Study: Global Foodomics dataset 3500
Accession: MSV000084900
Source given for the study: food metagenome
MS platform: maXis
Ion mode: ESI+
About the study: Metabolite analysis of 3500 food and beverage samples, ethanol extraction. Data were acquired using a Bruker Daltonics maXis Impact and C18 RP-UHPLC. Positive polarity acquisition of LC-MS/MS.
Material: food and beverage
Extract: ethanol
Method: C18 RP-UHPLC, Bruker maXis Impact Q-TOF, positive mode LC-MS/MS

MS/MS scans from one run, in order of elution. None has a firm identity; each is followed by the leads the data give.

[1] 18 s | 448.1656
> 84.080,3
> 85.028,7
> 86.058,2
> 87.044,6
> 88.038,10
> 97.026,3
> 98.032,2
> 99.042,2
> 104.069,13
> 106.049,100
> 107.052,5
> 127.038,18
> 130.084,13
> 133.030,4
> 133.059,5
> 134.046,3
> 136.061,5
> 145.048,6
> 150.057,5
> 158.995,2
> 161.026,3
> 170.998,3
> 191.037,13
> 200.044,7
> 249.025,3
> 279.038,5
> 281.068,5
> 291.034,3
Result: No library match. No confident formula. Low-mass fragments fit 106.049 C3H8NO3+, 104.069 C4H10NO2+, 88.038 C3H6NO2+, 87.044 C4H7O2+.

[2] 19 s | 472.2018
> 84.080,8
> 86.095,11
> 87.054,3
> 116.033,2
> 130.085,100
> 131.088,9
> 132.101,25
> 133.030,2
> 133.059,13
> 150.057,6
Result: Ion formula probably C18H34NO13+. Confidence 0.87.
Peak formulas, by exact mass: 132.101 C6H14NO2+; 130.085 C6H12NO2+; 86.095 C5H12N+; 84.080 C5H10N+

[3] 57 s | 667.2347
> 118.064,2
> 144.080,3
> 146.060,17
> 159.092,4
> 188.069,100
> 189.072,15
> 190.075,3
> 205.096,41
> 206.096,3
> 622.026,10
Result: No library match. Tentative formulas, best first: C30H39N2O15+ (score 0.10, explains 87%).

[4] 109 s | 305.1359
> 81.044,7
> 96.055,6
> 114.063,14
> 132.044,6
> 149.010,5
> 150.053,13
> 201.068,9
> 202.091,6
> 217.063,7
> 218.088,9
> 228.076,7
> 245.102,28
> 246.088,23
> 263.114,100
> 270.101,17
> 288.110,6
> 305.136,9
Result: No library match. Tentative formulas, best first: C16H18N4NaO+ (score 0.09, explains 90%). Low-mass fragments fit 114.063 C4H8N3O+.

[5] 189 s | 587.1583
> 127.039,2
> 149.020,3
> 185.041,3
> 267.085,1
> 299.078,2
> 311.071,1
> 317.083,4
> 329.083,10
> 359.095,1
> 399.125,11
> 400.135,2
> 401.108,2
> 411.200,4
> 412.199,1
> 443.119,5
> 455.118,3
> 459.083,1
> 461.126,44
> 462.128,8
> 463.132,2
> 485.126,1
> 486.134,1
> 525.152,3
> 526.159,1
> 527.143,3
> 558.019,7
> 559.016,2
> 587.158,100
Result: Tentatively Cc1occc(=O)c1OC1OC(COC(=O)CC(C)(O)CC(=O)O)C(O)C(O)C1OC1OCC(O)(CO)C1O or a related isomer (C23H32O16, [M+Na]+). Class: Saccharolipids. Confidence 0.66.
Structure candidates for C23H32O16 [M+Na]+, most likely first: Cc1occc(=O)c1OC1OC(COC(=O)CC(C)(O)CC(=O)O)C(O)C(O)C1OC1OCC(O)(CO)C1O (0.66); none of these (0.34)
Peak formulas, by exact mass: 587.158 precursor; 525.152 C22H30NaO13+; 443.119 C19H23O12+; 401.108 C17H21O11+; 149.020 C6H6NaO3+; 127.039 C6H7O3+

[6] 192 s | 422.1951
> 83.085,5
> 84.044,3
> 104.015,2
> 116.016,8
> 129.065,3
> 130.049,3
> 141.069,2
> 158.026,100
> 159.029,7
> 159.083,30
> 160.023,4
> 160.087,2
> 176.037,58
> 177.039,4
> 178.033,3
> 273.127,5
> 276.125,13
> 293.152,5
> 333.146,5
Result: Ion C17H32N3O7S+, likely [M+H]+ of C17H31N3O7S; structure open. Confidence 0.72.
Peak formulas, by exact mass: 333.146 C14H25N2O5S+; 293.152 C12H25N2O4S+; 276.125 C12H22NO4S+; 273.127 C12H21N2O3S+; 176.037 C6H10NO3S+; 159.083 C8H15OS+; 158.026 C6H8NO2S+; 116.016 C4H6NOS+; 83.085 C6H11+

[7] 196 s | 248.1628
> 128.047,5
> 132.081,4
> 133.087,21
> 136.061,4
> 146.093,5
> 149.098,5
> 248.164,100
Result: Ion C15H22NO2+, likely [M+H]+ of C15H21NO2; structure open. A better scan would help confirm this. Confidence 0.76.
Peak formulas, by exact mass: 248.164 precursor; 132.081 C9H10N+; 128.047 C9H6N+

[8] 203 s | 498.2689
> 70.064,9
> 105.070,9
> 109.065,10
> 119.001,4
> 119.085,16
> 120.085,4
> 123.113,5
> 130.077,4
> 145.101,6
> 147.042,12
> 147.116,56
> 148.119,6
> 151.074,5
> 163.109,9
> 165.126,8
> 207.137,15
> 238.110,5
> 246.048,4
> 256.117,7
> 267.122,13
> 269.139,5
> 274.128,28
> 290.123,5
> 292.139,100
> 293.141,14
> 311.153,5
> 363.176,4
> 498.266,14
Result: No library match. Tentative formulas, best first: C25H40NO9+ (score 0.41, explains 93%). Low-mass fragments fit 70.064 C4H8N+.
